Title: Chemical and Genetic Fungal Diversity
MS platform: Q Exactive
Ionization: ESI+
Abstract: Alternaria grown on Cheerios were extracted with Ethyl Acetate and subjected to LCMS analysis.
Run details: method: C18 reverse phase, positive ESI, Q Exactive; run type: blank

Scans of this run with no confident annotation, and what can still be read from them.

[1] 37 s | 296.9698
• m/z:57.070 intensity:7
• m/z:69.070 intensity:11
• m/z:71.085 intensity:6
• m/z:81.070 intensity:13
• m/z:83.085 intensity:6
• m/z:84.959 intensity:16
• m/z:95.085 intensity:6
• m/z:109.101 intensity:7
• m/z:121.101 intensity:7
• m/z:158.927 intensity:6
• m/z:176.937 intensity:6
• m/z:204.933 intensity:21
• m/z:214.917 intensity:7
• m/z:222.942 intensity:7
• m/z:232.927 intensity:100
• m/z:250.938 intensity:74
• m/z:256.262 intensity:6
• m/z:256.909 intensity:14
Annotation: Reads as inorganic or metal-containing ion. A better scan would help confirm this. (p = 0.78)

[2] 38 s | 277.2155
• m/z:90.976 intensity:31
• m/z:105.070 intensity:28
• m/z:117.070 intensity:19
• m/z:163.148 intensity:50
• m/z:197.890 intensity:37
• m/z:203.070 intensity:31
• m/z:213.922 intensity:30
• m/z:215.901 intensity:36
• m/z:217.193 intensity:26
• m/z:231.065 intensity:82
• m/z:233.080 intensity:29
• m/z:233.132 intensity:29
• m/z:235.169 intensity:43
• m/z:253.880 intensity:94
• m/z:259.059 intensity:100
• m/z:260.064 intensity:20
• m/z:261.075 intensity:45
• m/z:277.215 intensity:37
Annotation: Tentative composition C18H29O2+.

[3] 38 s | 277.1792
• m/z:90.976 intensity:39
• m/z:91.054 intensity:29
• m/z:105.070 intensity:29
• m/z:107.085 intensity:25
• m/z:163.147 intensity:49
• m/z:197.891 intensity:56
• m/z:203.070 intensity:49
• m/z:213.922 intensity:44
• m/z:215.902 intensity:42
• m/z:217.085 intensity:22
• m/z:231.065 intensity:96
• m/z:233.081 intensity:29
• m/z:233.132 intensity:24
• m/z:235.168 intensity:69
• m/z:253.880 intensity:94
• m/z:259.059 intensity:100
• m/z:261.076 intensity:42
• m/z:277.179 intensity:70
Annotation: Tentative composition C17H25O3+. Some main peaks are unassigned, so the spectrum may be mixed.

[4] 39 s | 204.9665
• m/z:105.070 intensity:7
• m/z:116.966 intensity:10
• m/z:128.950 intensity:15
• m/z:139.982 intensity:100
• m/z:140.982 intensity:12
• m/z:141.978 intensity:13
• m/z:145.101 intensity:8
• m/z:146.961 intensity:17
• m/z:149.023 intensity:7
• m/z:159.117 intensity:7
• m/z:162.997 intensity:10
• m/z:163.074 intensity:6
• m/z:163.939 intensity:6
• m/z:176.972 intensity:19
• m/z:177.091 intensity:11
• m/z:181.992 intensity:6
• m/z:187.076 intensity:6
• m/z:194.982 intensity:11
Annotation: Reads as inorganic or metal-containing ion. (p = 0.80)

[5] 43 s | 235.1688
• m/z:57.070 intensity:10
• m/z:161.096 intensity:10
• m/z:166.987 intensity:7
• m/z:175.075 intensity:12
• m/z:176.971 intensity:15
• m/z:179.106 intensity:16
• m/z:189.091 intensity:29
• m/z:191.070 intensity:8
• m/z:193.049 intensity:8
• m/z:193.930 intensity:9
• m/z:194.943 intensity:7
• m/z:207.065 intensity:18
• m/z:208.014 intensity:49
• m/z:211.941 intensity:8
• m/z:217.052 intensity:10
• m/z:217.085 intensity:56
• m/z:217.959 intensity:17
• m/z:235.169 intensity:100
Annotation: Ion formula C15H23O2+; adduct and structure open. A better scan would help confirm this.

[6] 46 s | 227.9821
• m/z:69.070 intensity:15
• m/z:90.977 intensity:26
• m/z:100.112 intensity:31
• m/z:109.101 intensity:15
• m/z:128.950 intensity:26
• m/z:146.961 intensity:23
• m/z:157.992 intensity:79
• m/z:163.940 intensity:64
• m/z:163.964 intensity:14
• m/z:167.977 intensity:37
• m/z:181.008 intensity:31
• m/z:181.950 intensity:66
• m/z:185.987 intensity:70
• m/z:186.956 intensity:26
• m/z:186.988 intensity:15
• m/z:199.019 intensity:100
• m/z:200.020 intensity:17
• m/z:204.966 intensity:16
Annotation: Reads as iron adduct ion (FeC6H8N2O4+). (p = 0.76)

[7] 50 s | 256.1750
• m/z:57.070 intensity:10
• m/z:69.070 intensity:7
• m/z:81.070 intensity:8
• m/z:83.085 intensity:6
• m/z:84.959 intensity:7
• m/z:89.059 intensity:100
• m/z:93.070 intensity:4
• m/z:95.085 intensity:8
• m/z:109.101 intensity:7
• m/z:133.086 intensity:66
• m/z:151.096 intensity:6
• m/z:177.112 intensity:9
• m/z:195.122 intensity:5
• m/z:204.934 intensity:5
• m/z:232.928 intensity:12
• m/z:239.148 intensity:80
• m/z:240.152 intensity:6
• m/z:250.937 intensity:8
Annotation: [M+NH4]+ of C10H22O6, probably pentaethylene glycol, OCCOCCOCCOCCOCCO. Class: Organooxygen compounds. (p = 0.87).
Structure candidates for C10H22O6 [M+NH4]+, most likely first: pentaethylene glycol, OCCOCCOCCOCCOCCO: 0.87 | not listed: 0.13
Peaks: 57.070: C4H9+ | 69.070: C5H9+ | 81.070: C6H9+ | 83.085: C6H11+ | 89.059: C4H9O2+ | 93.070: C7H9+ | 95.085: C7H11+ | 109.101: C8H13+ | 133.086: C6H13O3+ | 151.096: C6H15O4+ | 177.112: C8H17O4+ | 195.122: C8H19O5+ | 239.148: C10H23O6+

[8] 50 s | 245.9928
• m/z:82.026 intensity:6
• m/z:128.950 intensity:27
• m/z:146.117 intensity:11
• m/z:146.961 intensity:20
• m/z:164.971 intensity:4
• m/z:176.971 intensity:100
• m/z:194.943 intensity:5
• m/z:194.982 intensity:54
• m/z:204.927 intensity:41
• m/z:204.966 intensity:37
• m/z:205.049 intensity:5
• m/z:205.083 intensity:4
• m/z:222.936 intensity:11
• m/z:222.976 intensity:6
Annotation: Reads as inorganic or metal-containing ion. (p = 0.80)

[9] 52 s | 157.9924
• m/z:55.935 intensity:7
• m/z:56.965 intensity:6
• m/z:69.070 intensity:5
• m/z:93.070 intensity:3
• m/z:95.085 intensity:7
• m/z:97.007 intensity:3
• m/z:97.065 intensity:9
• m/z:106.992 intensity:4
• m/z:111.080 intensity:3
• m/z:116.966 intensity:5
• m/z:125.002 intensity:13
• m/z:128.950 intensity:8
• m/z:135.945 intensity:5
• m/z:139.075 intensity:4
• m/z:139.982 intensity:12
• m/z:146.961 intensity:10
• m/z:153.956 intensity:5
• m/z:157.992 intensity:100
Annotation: Losses from the precursor: H2O to 139.982. No formula scored well. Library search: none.

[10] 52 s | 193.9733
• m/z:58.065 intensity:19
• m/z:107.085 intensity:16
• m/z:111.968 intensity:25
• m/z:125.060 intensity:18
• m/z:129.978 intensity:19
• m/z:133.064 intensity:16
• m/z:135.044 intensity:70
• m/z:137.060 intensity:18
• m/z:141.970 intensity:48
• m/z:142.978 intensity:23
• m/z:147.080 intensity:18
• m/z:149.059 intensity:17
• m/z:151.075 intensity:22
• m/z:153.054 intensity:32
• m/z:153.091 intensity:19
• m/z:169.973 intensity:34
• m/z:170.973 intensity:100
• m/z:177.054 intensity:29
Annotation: No formula scored well. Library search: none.

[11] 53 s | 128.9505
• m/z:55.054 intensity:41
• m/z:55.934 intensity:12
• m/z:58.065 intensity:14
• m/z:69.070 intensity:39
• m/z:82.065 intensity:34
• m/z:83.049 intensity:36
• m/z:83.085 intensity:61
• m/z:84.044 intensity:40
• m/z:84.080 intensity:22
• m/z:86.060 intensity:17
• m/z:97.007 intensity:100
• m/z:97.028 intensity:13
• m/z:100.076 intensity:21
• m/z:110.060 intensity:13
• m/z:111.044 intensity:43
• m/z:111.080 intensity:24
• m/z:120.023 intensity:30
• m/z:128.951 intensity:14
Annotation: No formula scored well. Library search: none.

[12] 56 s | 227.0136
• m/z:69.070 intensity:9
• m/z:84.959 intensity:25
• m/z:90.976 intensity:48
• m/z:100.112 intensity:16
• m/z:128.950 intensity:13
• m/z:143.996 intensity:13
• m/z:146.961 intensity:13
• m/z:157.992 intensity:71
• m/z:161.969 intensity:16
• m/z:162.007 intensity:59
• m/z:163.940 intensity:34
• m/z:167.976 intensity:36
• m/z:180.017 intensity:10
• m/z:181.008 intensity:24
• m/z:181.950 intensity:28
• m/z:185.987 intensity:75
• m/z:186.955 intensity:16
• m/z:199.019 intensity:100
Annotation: Losses from the precursor: CO to 199.019, CH2O2 to 181.008. No formula scored well. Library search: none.

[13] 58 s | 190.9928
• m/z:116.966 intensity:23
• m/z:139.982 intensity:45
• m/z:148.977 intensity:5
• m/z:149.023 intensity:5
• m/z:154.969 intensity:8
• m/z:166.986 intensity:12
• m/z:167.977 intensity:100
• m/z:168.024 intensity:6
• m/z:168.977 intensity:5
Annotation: Reads as inorganic or metal-containing ion. (p = 0.80)

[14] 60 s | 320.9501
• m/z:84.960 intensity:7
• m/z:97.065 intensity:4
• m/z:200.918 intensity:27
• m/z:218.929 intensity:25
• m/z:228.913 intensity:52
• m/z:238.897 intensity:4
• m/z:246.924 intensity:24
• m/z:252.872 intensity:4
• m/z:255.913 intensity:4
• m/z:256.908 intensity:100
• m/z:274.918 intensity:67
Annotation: Reads as inorganic or metal-containing ion. (p = 0.80)

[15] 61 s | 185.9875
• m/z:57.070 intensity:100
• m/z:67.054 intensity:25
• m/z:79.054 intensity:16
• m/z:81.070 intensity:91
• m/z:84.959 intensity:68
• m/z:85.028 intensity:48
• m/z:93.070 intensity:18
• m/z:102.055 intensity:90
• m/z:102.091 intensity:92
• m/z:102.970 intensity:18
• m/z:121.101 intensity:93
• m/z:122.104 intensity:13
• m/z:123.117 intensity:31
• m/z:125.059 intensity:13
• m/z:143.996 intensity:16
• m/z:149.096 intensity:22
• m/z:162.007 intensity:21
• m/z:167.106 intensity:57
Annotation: No formula scored well. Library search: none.

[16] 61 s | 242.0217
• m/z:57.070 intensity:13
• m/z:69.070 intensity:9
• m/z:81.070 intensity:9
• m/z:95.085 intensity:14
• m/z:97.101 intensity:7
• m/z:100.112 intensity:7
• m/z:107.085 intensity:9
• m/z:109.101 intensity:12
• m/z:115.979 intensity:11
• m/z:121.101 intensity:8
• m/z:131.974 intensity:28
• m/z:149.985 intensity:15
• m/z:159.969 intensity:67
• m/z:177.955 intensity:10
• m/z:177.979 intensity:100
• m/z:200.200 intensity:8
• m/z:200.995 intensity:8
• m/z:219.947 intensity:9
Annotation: No formula scored well. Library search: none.

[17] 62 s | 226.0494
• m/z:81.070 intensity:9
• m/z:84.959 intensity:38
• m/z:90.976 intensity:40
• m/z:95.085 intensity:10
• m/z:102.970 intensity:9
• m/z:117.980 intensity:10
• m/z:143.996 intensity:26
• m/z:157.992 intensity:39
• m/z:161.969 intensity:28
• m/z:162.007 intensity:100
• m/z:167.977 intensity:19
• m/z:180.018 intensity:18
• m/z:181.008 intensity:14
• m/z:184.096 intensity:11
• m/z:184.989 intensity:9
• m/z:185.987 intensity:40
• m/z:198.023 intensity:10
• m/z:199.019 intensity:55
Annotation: No formula scored well. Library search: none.

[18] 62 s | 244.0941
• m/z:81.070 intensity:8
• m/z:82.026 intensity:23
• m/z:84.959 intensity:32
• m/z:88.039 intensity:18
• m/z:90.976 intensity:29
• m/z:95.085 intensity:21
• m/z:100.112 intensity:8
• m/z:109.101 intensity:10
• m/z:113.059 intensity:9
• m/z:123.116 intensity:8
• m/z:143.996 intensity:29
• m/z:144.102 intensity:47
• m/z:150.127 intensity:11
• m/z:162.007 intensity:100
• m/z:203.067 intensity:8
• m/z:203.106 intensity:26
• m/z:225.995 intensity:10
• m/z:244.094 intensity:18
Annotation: Ion formula C12H15NNaO3+; adduct and structure open. Another ion of the same compound would help confirm this.

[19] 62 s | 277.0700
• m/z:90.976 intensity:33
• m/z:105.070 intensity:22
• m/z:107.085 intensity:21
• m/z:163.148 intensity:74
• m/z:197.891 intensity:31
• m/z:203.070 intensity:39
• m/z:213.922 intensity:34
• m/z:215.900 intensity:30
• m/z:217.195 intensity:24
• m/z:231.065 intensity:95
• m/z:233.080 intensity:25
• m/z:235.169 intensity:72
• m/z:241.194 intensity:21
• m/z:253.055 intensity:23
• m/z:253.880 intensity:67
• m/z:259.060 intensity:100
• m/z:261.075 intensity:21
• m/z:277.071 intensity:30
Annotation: Likely formula C14H12O6 ([M+H]+, ion C14H13O6+).

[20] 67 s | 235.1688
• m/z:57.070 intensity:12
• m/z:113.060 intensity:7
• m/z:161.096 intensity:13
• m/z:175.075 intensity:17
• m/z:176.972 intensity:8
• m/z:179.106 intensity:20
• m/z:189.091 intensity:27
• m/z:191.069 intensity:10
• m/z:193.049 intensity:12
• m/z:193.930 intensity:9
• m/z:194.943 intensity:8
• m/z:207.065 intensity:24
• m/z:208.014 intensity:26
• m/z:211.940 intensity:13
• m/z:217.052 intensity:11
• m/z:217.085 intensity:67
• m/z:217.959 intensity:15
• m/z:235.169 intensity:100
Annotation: Ion formula C15H23O2+; adduct and structure open. A better scan would help confirm this.

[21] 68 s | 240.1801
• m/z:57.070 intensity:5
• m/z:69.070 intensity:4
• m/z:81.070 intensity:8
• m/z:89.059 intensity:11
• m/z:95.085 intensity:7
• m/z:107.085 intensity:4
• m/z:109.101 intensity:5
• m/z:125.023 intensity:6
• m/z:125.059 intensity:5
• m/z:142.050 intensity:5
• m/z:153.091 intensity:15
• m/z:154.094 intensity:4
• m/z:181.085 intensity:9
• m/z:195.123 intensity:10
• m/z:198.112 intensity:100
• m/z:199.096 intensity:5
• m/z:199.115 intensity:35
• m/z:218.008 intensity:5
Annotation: Tentative composition C10H26NO5+. A better scan would help confirm this. Some main peaks are unassigned, so the spectrum may be mixed.

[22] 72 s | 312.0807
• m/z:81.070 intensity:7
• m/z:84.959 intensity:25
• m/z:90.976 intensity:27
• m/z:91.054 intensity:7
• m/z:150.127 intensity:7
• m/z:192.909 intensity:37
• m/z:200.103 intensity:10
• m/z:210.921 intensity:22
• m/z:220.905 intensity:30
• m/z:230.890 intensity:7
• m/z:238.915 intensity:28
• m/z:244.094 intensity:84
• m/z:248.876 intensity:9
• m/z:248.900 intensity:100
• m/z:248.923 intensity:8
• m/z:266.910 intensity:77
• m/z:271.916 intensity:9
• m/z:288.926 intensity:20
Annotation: Fragments with one fitting formula: 91.054 C7H7+, 81.070 C6H9+. No formula scored well. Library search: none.

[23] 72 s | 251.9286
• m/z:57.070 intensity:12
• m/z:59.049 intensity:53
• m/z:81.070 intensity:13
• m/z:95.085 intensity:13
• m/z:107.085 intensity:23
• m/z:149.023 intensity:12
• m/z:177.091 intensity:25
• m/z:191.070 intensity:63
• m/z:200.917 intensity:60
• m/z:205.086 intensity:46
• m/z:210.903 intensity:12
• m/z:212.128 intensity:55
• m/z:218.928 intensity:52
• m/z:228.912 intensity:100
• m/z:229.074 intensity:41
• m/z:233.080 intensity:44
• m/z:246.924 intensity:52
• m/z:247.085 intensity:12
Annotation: No formula scored well. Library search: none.

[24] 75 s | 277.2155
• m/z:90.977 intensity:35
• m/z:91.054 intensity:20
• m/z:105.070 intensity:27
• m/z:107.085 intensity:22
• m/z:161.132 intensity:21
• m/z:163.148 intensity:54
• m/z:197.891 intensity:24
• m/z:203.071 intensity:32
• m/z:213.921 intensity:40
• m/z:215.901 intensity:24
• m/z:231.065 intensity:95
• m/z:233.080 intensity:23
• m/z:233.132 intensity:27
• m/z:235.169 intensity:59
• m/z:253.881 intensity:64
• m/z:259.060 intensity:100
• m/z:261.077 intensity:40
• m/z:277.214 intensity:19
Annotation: Tentative composition C18H29O2+. Some main peaks are unassigned, so the spectrum may be mixed.

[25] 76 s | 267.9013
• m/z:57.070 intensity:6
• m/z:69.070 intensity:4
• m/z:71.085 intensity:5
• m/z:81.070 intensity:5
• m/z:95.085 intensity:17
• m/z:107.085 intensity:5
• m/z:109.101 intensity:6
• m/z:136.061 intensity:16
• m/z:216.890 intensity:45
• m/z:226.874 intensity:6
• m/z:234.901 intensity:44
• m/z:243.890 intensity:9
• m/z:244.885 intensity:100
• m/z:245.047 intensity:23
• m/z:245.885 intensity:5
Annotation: Reads as inorganic or metal-containing ion. (p = 0.80)
